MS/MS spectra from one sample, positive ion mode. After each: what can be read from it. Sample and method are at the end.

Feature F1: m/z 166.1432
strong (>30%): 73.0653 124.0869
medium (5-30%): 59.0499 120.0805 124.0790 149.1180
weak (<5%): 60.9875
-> Ion C7H20NO3+, likely [M+NH4]+ of C7H16O3; structure open. Likely class: Organooxygen compounds. Retention time: 25 s. Energy setting: 35.
Fragment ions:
59.0499 = C3H7O+
73.0653 = C4H9O+ (loss of C3H11NO2)
149.1180 = C7H17O3+ (loss of NH3)

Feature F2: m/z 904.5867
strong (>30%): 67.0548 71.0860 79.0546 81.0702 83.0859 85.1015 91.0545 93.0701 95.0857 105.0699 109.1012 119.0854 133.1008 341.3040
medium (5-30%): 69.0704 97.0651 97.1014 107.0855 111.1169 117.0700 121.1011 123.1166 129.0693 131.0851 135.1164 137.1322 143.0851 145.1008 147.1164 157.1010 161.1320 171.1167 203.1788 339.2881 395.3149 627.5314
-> Likely the lipid PI 38:4 (C47H83O13P, [M+NH4]+). Retention time: 83 s. Energy setting: 35.
Fragment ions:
67.0548 = C5H7+
69.0704 = C5H9+
71.0860 = C5H11+
79.0546 = C6H7+
81.0702 = C6H9+
83.0859 = C6H11+
85.1015 = C6H13+
91.0545 = C7H7+
93.0701 = C7H9+
95.0857 = C7H11+
97.0651 = C6H9O+
97.1014 = C7H13+
105.0699 = C8H9+
107.0855 = C8H11+
109.1012 = C8H13+
111.1169 = C8H15+
117.0700 = C9H9+
119.0854 = C9H11+
121.1011 = C9H13+
123.1166 = C9H15+
129.0693 = C10H9+
131.0851 = C10H11+
133.1008 = C10H13+
135.1164 = C10H15+
137.1322 = C10H17+
143.0851 = C11H11+
145.1008 = C11H13+
147.1164 = C11H15+
157.1010 = C12H13+
161.1320 = C12H17+
171.1167 = C13H15+
203.1788 = C15H23+
339.2881 = C21H39O3+
341.3040 = C21H41O3+
395.3149 = C24H43O4+
627.5314 = C41H71O4+

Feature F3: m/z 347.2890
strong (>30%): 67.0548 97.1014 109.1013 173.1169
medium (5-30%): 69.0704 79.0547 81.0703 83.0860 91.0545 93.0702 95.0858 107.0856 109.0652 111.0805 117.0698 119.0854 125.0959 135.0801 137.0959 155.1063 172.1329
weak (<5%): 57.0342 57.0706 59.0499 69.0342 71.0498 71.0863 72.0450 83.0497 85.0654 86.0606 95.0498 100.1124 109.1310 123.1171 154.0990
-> Best ion formula, uncertain: C18H39N2O4+. Retention time: 91 s. Energy setting: 35.
Fragment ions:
67.0548 = C5H7+
69.0704 = C5H9+
79.0547 = C6H7+
81.0703 = C6H9+
83.0860 = C6H11+
91.0545 = C7H7+
93.0702 = C7H9+
95.0858 = C7H11+
97.1014 = C7H13+
107.0856 = C8H11+
109.0652 = C7H9O+
109.1013 = C8H13+
111.0805 = C7H11O+
117.0698 = C9H9+
119.0854 = C9H11+
125.0959 = C8H13O+
135.0801 = C9H11O+
137.0959 = C9H13O+
155.1063 = C9H15O2+
172.1329 = C9H18NO2+
173.1169 = C9H17O3+

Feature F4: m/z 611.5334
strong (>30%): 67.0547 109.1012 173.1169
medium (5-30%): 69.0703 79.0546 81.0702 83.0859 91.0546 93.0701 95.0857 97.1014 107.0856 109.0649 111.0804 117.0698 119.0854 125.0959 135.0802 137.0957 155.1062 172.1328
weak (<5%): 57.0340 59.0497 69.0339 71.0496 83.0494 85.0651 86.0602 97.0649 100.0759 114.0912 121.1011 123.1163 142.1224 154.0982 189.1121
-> Ranked ion formulas (unconfirmed): C36H71N2O5+ 0.78. Under C36H71N2O5+: main product ions: 173.1169 C9H17O3+, 172.1328 C9H18NO2+, 155.1062 C9H15O2+, 137.0957 C9H13O+, 135.0802 C9H11O+, 125.0959 C8H13O+, 119.0854 C9H11+, 117.0698 C9H9+, 111.0804 C7H11O+, 109.1012 C8H13+, 109.0649 C7H9O+, 107.0856 C8H11+, 97.1014 C7H13+, 95.0857 C7H11+, 93.0701 C7H9+, 91.0546 C7H7+, 83.0859 C6H11+, 81.0702 C6H9+, 79.0546 C6H7+, 69.0703 C5H9+, 67.0547 C5H7+. Retention time: 96 s. Energy setting: 35.

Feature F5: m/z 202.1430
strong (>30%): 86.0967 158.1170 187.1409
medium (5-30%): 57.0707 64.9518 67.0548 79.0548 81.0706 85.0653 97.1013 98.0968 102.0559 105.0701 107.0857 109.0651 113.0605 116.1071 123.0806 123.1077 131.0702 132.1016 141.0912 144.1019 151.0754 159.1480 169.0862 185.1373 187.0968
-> Best ion formula, uncertain: C10H20NO3+. The spectrum may be mixed. Retention time: 119 s. Energy setting: 35.
Fragment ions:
57.0707 = C4H9+
67.0548 = C5H7+
79.0548 = C6H7+
81.0706 = C6H9+
85.0653 = C5H9O+
86.0967 = C5H12N+
97.1013 = C7H13+
98.0968 = C6H12N+
102.0559 = C4H8NO2+
105.0701 = C8H9+ (loss of C2H11NO3)
107.0857 = C8H11+ (loss of C2H9NO3)
109.0651 = C7H9O+ (loss of C3H11NO2)
113.0605 = C6H9O2+ (loss of C4H11NO)
116.1071 = C6H14NO+ (loss of C4H6O2)
123.0806 = C8H11O+ (loss of C2H9NO2)
131.0702 = C6H11O3+ (loss of C4H9N)
132.1016 = C6H14NO2+ (loss of C4H6O)
141.0912 = C8H13O2+ (loss of C2H7NO)
144.1019 = C7H14NO2+ (loss of C3H6O)
158.1170 = C8H16NO2+ (loss of C2H4O)

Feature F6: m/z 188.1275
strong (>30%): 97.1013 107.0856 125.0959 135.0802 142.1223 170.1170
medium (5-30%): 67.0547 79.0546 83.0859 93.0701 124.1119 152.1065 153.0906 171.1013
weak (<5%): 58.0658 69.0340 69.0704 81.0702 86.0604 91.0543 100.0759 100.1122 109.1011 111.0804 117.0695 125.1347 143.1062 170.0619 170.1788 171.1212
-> Tentatively 9-amino-9-oxononanoic acid, NC(=O)CCCCCCCC(=O)O (C9H17NO3, [M+H]+). Likely class: Fatty Acyls. Retention time: 125 s. Energy setting: 35.
Structure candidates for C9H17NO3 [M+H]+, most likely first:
9-amino-9-oxononanoic acid, NC(=O)CCCCCCCC(=O)O: 53%
8-amino-7-oxononanoic acid, CC(N)C(=O)CCCCCC(=O)O: 7%
8-amino-2-methyl-8-oxooctanoic acid, CC(CCCCCC(N)=O)C(=O)O: 5%
none of these: 35%
Fragment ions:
67.0547 = C5H7+
79.0546 = C6H7+
81.0702 = C6H9+
83.0859 = C6H11+
93.0701 = C7H9+ (loss of C2H9NO3)
97.1013 = C7H13+ (loss of C2H5NO3)
100.1122 = C6H14N+ (loss of C3H4O3)
107.0856 = C8H11+ (loss of CH7NO3)
109.1011 = C8H13+ (loss of CH5NO3)
124.1119 = C8H14N+ (loss of CH2O2 + H2O)
125.0959 = C8H13O+ (loss of CH5NO2)
135.0802 = C9H11O+ (loss of 2 H2O + NH3)
142.1223 = C8H16NO+ (loss of CH2O2)
152.1065 = C9H14NO+ (loss of 2 H2O)
153.0906 = C9H13O2+ (loss of H2O + NH3)
170.1170 = C9H16NO2+ (loss of H2O)
171.1013 = C9H15O3+ (loss of NH3)

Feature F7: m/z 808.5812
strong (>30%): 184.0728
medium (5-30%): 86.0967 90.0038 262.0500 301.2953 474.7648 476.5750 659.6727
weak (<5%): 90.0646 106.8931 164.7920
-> Ion C46H83NO8P+, likely [M+H]+ of C46H82NO8P; structure open. Likely class: Glycerophospholipids. Retention time: 196 s. Energy setting: 35.
Fragment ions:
86.0967 = C5H12N+
184.0728 = C5H15NO4P+

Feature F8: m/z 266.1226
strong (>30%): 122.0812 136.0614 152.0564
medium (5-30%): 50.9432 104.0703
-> Precursor loses C6H10O5 to 104.0703. By mass alone: 122.0812 C4H12NO3+, 104.0703 C4H10NO2+. Retention time: 319 s. Energy setting: 35.

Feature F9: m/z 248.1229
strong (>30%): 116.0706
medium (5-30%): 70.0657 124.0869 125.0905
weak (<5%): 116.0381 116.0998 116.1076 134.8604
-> Ranked ion formulas (unconfirmed): C9H18N3O5+ 0.87. The first would be C9H17N3O5 as [M+H]+. Under C9H18N3O5+: peaks explained: 124.0869 C6H10N3+, 116.0706 C5H10NO2+, 70.0657 C4H8N+. Retention time: 357 s. Energy setting: 35.

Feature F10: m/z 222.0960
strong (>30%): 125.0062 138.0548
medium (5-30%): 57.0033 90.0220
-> Ion formula C8H16NO6+; adduct and structure open. This scan alone may not settle the call. Retention time: 407 s. Energy setting: 35.
Structure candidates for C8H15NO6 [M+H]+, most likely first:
N-Acetyl-D-Mannosamine, CC(=O)NC(C=O)C(O)C(O)C(O)CO: 10%
N-acetylglucosamine, CC(=O)NC1C(O)OC(CO)C(O)C1O: 10%
none of these: 80%
Fragment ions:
138.0548 = C7H8NO2+ (loss of CH8O4)

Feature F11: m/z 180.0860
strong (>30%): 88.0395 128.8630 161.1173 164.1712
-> Best ion formula, uncertain: C6H14NO5+. Some main peaks are unassigned, so the spectrum may be mixed. Retention time: 417 s. Energy setting: 35.

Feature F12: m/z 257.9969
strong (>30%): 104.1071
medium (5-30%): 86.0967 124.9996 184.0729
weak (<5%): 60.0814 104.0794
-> Unknown. The spectrum may be mixed. Retention time: 435 s. Energy setting: 35.

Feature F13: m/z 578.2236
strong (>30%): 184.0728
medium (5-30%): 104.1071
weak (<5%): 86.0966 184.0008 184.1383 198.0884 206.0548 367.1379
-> Ranked ion formulas (unconfirmed): C19H41NNaO17+ 0.16; C23H43NNaO10P2+ 0.08. By mass alone: 104.1071 C5H14NO+. Retention time: 478 s. Energy setting: 35.

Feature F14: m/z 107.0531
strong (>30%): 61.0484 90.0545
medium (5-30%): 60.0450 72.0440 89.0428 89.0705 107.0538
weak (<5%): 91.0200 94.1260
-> Best ion formula, uncertain: C3H8NO3+. What was isolated is the M+1 isotope of that ion. Retention time: 478 s. Energy setting: 35.

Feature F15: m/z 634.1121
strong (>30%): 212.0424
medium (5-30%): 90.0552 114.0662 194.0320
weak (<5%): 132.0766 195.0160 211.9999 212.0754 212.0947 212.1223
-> Ranked ion formulas (unconfirmed): C20H25N7O15P+ 0.51. The first would be C20H24N7O15P as [M+H]+. Under C20H25N7O15P+: assigned ions: 212.0424 C4H11N3O5P+, 194.0320 C4H9N3O4P+, 114.0662 C4H8N3O+, 90.0552 C3H8NO2+. Retention time: 509 s. Energy setting: 35.

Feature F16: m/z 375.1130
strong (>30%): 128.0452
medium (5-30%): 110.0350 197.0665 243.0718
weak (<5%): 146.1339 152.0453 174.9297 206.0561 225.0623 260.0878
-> [M+H]+ of C13H18N4O9, probably Nc1c(C(=O)NC(CC(=O)O)C(=O)O)ncn1C1OC(CO)C(O)C1O. Retention time: 591 s. Energy setting: 35.
Structure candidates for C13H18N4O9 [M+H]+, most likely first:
Nc1c(C(=O)NC(CC(=O)O)C(=O)O)ncn1C1OC(CO)C(O)C1O: 74%
none of these: 26%
Fragment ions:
110.0350 = C4H4N3O+
128.0452 = C4H6N3O2+
197.0665 = C7H9N4O3+
206.0561 = C9H8N3O3+
225.0623 = C8H9N4O4+
243.0718 = C8H11N4O5+

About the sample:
Sample origin: Mus musculus
Instrument: Thermo Q Exactive Orbitrap
Time: embryonic day 12
Health: normal pregnancy (euglycemic)
Material: fetal brain
Genotype: wild type dam
Treatment: 13C-glucose infusion of dam for 3 hours
Sample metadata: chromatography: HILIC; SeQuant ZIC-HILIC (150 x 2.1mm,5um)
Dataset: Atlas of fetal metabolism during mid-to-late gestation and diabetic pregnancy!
